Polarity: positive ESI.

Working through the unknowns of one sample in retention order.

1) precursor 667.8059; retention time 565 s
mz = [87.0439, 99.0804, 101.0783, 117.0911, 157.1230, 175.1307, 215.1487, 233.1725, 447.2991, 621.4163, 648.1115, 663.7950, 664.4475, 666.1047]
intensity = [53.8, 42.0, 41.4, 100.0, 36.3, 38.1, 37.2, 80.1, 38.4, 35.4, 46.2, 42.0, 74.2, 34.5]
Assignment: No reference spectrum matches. No formula scored well. By mass alone: 117.0911 C6H13O2+, 99.0804 C6H11O+, 87.0439 C4H7O2+.

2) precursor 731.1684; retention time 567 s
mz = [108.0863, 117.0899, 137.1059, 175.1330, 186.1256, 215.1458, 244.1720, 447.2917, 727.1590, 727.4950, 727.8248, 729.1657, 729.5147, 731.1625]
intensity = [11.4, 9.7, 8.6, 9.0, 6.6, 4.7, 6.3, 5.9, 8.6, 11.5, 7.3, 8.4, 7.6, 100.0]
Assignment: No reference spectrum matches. No formula scored well.

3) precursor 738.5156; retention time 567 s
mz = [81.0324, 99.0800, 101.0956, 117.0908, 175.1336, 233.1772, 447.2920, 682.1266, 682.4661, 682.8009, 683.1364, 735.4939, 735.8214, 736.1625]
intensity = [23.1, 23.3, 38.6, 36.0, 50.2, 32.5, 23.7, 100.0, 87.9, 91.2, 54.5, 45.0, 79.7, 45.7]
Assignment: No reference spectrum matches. No formula scored well. By mass alone: 117.0908 C6H13O2+.

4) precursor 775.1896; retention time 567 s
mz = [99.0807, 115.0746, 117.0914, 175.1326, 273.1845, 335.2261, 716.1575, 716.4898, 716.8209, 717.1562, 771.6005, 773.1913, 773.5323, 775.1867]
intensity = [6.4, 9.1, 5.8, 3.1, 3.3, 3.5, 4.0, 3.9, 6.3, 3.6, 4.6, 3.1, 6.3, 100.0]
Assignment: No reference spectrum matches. No formula scored well. By mass alone: 117.0914 C6H13O2+, 99.0807 C6H11O+.

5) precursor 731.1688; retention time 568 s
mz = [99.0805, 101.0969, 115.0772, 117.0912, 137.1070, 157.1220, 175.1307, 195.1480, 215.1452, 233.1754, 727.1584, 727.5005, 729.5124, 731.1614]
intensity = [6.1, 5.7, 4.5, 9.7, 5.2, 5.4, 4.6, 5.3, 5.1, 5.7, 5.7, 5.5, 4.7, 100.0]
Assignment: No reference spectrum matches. No formula scored well. By mass alone: 157.1220 C9H17O2+, 137.1070 C8H13N2+, 117.0912 C6H13O2+, 99.0805 C6H11O+.

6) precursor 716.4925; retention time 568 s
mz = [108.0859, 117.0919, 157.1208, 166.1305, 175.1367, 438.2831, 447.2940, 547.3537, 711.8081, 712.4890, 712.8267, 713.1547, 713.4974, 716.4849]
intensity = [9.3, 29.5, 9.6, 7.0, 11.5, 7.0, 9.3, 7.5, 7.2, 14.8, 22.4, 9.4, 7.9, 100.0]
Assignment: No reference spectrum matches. No formula scored well.

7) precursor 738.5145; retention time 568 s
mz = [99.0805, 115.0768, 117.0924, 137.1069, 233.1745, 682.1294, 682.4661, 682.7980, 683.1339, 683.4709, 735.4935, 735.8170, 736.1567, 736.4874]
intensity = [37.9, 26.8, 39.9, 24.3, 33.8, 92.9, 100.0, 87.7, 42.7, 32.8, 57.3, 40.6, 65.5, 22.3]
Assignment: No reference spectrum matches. No formula scored well. By mass alone: 137.1069 C8H13N2+, 99.0805 C6H11O+.

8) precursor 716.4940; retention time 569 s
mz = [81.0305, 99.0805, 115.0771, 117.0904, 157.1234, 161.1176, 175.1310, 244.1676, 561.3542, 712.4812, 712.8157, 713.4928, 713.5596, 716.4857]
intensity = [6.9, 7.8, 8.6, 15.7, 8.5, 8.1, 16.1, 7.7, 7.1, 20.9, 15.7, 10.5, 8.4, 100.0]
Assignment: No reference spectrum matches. No formula scored well. By mass alone: 161.1176 C8H17O3+, 99.0805 C6H11O+.

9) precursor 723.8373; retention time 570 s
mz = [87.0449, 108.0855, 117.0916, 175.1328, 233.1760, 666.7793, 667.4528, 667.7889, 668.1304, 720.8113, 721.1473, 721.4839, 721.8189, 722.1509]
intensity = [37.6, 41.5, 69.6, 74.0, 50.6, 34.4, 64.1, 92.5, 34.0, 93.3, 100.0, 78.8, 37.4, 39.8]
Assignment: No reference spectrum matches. No formula scored well. By mass alone: 117.0916 C6H13O2+.

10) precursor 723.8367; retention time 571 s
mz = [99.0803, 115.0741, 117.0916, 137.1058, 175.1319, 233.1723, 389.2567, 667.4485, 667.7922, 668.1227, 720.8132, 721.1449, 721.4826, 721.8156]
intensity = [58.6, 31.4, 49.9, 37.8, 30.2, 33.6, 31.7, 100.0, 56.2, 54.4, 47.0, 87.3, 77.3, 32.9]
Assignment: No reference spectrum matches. No formula scored well. By mass alone: 117.0916 C6H13O2+, 99.0803 C6H11O+.

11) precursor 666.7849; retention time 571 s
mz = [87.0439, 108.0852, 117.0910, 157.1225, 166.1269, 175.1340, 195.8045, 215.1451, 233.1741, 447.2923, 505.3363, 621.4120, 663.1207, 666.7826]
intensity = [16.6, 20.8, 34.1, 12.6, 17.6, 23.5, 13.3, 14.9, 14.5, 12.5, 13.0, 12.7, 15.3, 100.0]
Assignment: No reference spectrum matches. No formula scored well. By mass alone: 157.1225 C9H17O2+, 117.0910 C6H13O2+, 87.0439 C4H7O2+.

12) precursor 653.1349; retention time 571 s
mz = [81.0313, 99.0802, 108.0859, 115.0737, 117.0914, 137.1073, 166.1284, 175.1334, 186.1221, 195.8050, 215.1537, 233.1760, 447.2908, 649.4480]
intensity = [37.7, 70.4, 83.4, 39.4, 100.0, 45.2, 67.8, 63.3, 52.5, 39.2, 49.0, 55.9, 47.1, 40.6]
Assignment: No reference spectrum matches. No formula scored well. By mass alone: 137.1073 C8H13N2+, 117.0914 C6H13O2+, 99.0802 C6H11O+.

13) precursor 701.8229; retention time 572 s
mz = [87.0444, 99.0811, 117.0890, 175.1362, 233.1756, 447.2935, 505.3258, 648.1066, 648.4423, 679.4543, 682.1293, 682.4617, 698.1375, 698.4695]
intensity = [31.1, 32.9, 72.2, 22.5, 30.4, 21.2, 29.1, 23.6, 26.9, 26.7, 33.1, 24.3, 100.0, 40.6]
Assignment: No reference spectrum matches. No formula scored well. By mass alone: 99.0811 C6H11O+, 87.0444 C4H7O2+.

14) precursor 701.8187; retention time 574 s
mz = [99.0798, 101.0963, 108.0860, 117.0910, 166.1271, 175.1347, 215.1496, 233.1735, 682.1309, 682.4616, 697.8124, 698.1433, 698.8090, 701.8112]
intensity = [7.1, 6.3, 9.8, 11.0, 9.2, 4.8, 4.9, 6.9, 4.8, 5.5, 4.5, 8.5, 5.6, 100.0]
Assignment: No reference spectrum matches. No formula scored well. By mass alone: 117.0910 C6H13O2+, 101.0963 C6H13O+.

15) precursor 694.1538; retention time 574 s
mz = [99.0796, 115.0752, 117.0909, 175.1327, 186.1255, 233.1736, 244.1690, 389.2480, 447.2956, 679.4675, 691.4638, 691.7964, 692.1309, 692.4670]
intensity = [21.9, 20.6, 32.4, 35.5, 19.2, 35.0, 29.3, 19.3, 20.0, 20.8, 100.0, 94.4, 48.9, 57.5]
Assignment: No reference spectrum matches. No formula scored well. By mass alone: 117.0909 C6H13O2+, 115.0752 C6H11O2+.

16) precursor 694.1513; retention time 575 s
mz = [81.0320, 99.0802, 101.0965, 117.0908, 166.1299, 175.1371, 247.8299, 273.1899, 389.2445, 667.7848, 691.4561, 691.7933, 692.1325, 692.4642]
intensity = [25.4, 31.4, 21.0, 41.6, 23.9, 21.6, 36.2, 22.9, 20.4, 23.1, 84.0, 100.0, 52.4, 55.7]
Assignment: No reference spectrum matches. No formula scored well. By mass alone: 117.0908 C6H13O2+, 101.0965 C6H13O+.

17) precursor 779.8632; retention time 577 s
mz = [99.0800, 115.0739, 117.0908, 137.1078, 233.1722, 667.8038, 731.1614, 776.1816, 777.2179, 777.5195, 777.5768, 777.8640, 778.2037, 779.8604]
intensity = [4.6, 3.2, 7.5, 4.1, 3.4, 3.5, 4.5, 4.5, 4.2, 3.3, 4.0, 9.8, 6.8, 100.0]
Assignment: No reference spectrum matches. No formula scored well. By mass alone: 137.1078 C8H13N2+, 117.0908 C6H13O2+.

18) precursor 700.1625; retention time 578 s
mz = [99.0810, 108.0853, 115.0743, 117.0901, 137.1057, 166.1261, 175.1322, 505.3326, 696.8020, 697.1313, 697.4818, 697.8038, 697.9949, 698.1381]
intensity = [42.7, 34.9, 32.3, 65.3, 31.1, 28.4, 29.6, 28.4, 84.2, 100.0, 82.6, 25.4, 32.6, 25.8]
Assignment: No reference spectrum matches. No formula scored well. By mass alone: 99.0810 C6H11O+.

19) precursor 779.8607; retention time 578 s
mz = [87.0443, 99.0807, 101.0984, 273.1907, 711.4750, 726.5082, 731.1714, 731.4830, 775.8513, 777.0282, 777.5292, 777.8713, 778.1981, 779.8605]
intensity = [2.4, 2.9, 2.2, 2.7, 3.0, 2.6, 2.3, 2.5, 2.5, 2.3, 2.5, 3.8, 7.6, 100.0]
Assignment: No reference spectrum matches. No formula scored well. By mass alone: 99.0807 C6H11O+, 87.0443 C4H7O2+.

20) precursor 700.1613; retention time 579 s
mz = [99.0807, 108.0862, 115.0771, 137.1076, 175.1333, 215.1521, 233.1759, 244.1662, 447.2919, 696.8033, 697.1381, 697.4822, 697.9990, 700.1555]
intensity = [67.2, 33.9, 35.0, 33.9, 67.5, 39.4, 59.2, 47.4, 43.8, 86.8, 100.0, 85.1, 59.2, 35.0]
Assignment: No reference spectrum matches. No formula scored well. By mass alone: 137.1076 C8H13N2+, 99.0807 C6H11O+.

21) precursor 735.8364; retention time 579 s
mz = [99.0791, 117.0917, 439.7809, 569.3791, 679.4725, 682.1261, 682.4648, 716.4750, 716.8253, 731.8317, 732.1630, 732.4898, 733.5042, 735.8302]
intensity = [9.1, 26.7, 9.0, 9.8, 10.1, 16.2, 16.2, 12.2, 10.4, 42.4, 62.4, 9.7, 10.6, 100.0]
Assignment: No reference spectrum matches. No formula scored well. By mass alone: 117.0917 C6H13O2+.

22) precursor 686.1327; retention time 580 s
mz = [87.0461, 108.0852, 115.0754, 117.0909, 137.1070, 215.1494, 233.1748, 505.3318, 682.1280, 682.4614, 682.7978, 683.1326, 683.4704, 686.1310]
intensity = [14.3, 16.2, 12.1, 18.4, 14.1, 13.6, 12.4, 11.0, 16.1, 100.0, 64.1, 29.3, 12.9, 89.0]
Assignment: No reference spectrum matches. No formula scored well. By mass alone: 137.1070 C8H13N2+, 117.0909 C6H13O2+, 115.0754 C6H11O2+.

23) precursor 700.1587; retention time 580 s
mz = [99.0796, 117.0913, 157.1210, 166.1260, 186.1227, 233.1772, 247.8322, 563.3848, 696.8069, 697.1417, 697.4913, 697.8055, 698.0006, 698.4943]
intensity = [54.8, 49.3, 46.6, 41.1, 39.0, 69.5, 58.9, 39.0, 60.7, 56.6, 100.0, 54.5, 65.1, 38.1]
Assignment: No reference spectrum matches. No formula scored well. By mass alone: 117.0913 C6H13O2+.

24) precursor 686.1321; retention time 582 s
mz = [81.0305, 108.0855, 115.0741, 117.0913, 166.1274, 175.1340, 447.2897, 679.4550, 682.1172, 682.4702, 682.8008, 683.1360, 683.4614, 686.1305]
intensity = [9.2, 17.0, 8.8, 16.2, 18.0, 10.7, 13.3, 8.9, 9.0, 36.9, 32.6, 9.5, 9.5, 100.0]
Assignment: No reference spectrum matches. No formula scored well. By mass alone: 117.0913 C6H13O2+.

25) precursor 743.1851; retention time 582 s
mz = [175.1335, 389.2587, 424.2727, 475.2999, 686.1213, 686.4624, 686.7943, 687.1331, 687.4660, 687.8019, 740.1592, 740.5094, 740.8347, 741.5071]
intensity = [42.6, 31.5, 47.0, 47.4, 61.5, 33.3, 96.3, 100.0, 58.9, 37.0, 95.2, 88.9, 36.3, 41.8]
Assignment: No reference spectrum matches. No formula scored well.

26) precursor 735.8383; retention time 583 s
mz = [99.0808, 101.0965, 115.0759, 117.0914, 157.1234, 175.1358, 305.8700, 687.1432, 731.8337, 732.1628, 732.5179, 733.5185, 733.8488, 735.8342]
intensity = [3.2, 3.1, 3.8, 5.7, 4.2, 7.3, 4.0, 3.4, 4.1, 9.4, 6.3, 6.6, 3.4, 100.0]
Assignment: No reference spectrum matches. No formula scored well. By mass alone: 117.0914 C6H13O2+, 115.0759 C6H11O2+, 101.0965 C6H13O+, 99.0808 C6H11O+.

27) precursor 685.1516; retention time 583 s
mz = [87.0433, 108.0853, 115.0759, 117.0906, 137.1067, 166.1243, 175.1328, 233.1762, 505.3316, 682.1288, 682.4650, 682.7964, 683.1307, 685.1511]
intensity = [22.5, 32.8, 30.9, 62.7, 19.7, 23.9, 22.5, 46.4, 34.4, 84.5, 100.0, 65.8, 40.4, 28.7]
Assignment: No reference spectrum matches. No formula scored well. By mass alone: 137.1067 C8H13N2+, 115.0759 C6H11O2+, 87.0433 C4H7O2+.

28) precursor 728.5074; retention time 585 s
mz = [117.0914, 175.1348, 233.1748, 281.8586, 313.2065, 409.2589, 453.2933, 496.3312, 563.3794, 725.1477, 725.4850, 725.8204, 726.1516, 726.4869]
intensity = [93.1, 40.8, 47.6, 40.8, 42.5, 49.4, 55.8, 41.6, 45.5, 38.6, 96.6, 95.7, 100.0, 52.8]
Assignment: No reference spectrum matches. No formula scored well. By mass alone: 117.0914 C6H13O2+.

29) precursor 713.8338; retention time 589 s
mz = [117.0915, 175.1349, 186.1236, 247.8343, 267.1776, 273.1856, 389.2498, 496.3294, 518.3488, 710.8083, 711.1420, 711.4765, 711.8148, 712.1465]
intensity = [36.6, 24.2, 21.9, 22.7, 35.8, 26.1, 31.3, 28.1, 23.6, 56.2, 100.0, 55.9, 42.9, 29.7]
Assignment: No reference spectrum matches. No formula scored well. By mass alone: 117.0915 C6H13O2+.
